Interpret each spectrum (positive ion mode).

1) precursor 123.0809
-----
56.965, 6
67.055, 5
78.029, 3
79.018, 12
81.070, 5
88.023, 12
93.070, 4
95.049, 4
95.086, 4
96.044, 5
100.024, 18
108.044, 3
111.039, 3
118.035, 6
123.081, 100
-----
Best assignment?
Ion C8H11O+, likely [M+H]+ of C8H10O; structure open. It comes off at 2.7 min.

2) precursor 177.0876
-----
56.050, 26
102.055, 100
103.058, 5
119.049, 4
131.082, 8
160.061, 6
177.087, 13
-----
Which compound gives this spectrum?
Likely Ethylenediaminediacetic acid, O=C(O)CNCCNCC(=O)O (C6H12N2O4, [M+H]+). (p = 0.72). It comes off at 2.7 min.
Candidates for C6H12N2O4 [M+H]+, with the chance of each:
72% Ethylenediaminediacetic acid, O=C(O)CNCCNCC(=O)O
11% 2-[2-aminoethyl(carboxymethyl)amino]acetic acid, NCCN(CC(=O)O)CC(=O)O
17% not listed
Annotated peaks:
56.050 C3H6N+
102.055 C4H8NO2+
131.082 C5H11N2O2+
160.061 C6H10NO4+
177.087 C6H13N2O4+ precursor

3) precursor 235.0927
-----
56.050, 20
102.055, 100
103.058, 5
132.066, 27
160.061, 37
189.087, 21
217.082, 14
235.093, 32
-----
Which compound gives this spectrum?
Likely Ethylenediaminetriacetic acid, O=C(O)CNCCN(CC(=O)O)CC(=O)O (C8H14N2O6, [M+H]+). Likely class: Carboxylic acids and derivatives. (p = 0.71). It comes off at 2.7 min.
Candidates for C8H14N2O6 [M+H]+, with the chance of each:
71% Ethylenediaminetriacetic acid, O=C(O)CNCCN(CC(=O)O)CC(=O)O
29% not listed
Annotated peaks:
56.050 C3H6N+
102.055 C4H8NO2+
132.066 C5H10NO3+
160.061 C6H10NO4+
189.087 C7H13N2O4+
217.082 C8H13N2O5+
235.093 C8H15N2O6+ precursor

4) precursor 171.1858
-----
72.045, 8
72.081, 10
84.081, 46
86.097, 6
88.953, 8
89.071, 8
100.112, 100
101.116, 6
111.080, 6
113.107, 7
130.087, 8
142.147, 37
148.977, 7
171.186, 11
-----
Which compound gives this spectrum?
Ion C10H23N2+, likely [M+H]+ of C10H22N2; structure open. (p = 0.85). It comes off at 2.8 min.
Candidates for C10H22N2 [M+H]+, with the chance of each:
15% N,N,N',N'-tetraethylethene-1,2-diamine, CCN(C=CN(CC)CC)CC
85% not listed
Annotated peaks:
72.081 C4H10N+
84.081 C5H10N+
86.097 C5H12N+
100.112 C6H14N+
113.107 C6H13N2+
171.186 C10H23N2+ precursor

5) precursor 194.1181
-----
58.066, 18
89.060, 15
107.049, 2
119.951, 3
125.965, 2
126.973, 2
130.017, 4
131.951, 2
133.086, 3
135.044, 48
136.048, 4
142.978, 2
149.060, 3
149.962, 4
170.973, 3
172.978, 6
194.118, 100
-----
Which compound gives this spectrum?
Ion formula probably C11H16NO2+. (p = 0.66). It comes off at 2.8 min.
Candidates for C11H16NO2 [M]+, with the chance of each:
47% (3-carboxyphenyl)methyl-trimethylazanium, C[N+](C)(C)Cc1cccc(C(=O)O)c1
5% (4-carboxyphenyl)methyl-trimethylazanium, C[N+](C)(C)Cc1ccc(C(=O)O)cc1
48% not listed
Annotated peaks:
58.066 C3H8N+
107.049 C7H7O+
135.044 C8H7O2+
149.060 C9H9O2+
194.118 C11H16NO2+ precursor

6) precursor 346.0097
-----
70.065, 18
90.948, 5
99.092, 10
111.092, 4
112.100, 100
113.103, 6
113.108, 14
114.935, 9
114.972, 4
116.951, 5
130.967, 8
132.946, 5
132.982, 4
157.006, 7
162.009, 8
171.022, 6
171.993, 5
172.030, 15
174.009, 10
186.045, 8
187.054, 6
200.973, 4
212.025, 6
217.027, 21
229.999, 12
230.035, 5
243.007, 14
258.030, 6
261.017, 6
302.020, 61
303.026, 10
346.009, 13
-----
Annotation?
Probably not a sample metabolite as such: iron adduct ion, FeC10H14N2O8+. This scan alone may not settle the call. (p = 0.70). It comes off at 2.8 min.

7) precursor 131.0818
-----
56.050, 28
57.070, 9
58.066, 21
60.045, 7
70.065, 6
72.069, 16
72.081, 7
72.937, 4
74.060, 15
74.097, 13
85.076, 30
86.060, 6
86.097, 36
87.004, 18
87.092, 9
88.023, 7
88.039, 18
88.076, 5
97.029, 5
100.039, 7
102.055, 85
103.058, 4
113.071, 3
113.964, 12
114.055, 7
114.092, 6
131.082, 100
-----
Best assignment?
Ion C5H11N2O2+, likely [M+H]+ of C5H10N2O2; structure open. (p = 0.88). It comes off at 2.9 min.
Candidates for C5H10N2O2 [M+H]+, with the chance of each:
26% 2-imidazolidin-1-ylacetic acid, O=C(O)CN1CCNC1
74% not listed
Annotated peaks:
56.050 C3H6N+
57.070 C4H9+
58.066 C3H8N+
60.045 C2H6NO+
70.065 C4H8N+
72.081 C4H10N+
74.060 C3H8NO+
85.076 C4H9N2+
86.060 C4H8NO+
87.092 C4H11N2+
88.039 C3H6NO2+
88.076 C4H10NO+
100.039 C4H6NO2+
102.055 C4H8NO2+
113.071 C5H9N2O+
114.055 C5H8NO2+
131.082 C5H11N2O2+ precursor

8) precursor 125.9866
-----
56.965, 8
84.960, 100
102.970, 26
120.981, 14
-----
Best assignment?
Probably not a sample metabolite as such: calcium adduct ion, CaC3H4NO2+. (p = 0.65). It comes off at 2.9 min.

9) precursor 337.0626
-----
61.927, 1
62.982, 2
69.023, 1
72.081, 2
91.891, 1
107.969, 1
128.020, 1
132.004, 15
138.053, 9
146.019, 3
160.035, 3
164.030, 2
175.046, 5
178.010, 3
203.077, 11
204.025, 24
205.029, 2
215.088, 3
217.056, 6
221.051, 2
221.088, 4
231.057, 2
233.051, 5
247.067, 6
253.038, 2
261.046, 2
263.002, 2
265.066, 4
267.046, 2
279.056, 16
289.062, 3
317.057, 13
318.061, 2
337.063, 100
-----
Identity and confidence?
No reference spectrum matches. No formula scored well. Mass differences fit HF to 317.057. Fragments with one fitting formula: 72.081 C4H10N+. It comes off at 3.0 min.

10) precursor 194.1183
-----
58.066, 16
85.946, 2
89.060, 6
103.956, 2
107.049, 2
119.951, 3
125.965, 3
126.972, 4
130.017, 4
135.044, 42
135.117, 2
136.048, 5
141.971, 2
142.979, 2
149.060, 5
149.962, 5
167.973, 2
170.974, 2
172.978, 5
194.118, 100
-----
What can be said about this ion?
Ion formula probably C11H16NO2+. (p = 0.66). It comes off at 3.0 min.
Candidates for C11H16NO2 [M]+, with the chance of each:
47% (3-carboxyphenyl)methyl-trimethylazanium, C[N+](C)(C)Cc1cccc(C(=O)O)c1
5% (4-carboxyphenyl)methyl-trimethylazanium, C[N+](C)(C)Cc1ccc(C(=O)O)cc1
48% not listed
Annotated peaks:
58.066 C3H8N+
107.049 C7H7O+
135.044 C8H7O2+
135.117 C10H15+
149.060 C9H9O2+
194.118 C11H16NO2+ precursor

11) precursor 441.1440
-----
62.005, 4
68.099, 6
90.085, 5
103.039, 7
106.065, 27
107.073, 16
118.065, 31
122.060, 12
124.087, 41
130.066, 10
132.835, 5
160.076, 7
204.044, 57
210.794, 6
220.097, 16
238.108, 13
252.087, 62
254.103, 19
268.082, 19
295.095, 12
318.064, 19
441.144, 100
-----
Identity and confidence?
Ion formula probably C18H25N4O7S+. (p = 0.59). It comes off at 3.0 min.
Candidates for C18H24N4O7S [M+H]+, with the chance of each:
17% Cc1cc(C)nc(NS(=O)(=O)c2ccc(NC3OC(CO)C(O)C(O)C3O)cc2)n1
6% Cc1cc(C)nc(NS(=O)(=O)c2ccc(NCC(=O)C(O)C(O)C(O)CO)cc2)n1 (in silico)
77% not listed
Annotated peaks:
62.005 CH4NS+
103.039 C4H7O3+
106.065 C7H8N+
107.073 C7H9N+•
118.065 C8H8N+
122.060 C7H8NO+
124.087 C6H10N3+
130.066 C9H8N+
160.076 C10H10NO+
220.097 C12H14NO3+
238.108 C12H16NO4+
252.087 C12H14NO5+
254.103 C12H16NO5+
268.082 C12H14NO6+
318.064 C12H16NO7S+
441.144 C18H25N4O7S+ precursor

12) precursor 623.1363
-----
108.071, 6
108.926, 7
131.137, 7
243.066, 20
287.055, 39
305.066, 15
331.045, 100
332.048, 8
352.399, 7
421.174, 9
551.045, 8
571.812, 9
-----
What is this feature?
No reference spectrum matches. Formula candidates: C26H27N2O16+ (72% of fragment height). It comes off at 3.0 min.

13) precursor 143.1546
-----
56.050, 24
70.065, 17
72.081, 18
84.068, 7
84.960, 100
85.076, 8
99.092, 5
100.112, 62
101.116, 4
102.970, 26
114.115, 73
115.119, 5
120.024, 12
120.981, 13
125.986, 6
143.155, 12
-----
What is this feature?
Ion C8H19N2+, likely [M+H]+ of C8H18N2; structure open. (p = 0.73). It comes off at 3.1 min.
Annotated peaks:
56.050 C3H6N+
70.065 C4H8N+
72.081 C4H10N+
85.076 C4H9N2+
99.092 C5H11N2+
100.112 C6H14N+
143.155 C8H19N2+ precursor

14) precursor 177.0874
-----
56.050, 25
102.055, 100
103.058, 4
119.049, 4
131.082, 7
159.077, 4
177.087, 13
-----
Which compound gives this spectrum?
Likely Ethylenediaminediacetic acid, O=C(O)CNCCNCC(=O)O (C6H12N2O4, [M+H]+). (p = 0.72). It comes off at 3.1 min.
Candidates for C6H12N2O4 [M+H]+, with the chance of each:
72% Ethylenediaminediacetic acid, O=C(O)CNCCNCC(=O)O
11% 2-[2-aminoethyl(carboxymethyl)amino]acetic acid, NCCN(CC(=O)O)CC(=O)O
17% not listed
Annotated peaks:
56.050 C3H6N+
102.055 C4H8NO2+
131.082 C5H11N2O2+
159.077 C6H11N2O3+
177.087 C6H13N2O4+ precursor

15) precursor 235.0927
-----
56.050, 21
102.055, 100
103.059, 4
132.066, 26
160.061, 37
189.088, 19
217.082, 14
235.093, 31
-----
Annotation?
Likely Ethylenediaminetriacetic acid, O=C(O)CNCCN(CC(=O)O)CC(=O)O (C8H14N2O6, [M+H]+). (p = 0.71). It comes off at 3.1 min.
Candidates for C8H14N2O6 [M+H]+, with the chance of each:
71% Ethylenediaminetriacetic acid, O=C(O)CNCCN(CC(=O)O)CC(=O)O
29% not listed
Annotated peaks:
56.050 C3H6N+
102.055 C4H8NO2+
132.066 C5H10NO3+
160.061 C6H10NO4+
189.088 C7H13N2O4+
217.082 C8H13N2O5+
235.093 C8H15N2O6+ precursor

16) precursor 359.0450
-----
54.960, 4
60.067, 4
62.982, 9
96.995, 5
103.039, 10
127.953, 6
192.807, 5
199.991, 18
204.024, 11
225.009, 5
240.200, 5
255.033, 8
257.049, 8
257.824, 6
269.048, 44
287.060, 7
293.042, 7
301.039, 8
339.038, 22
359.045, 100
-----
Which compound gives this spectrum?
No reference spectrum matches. No formula scored well. Mass differences fit HF to 339.038. Fragments with one fitting formula: 103.039 C4H7O3+. It comes off at 3.1 min.

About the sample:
Sample origin: Rattus norvegicus
Acquired on: Q Exactive
Sex: male
Project: Nicotine Feeding Response Metabolomics
MassIVE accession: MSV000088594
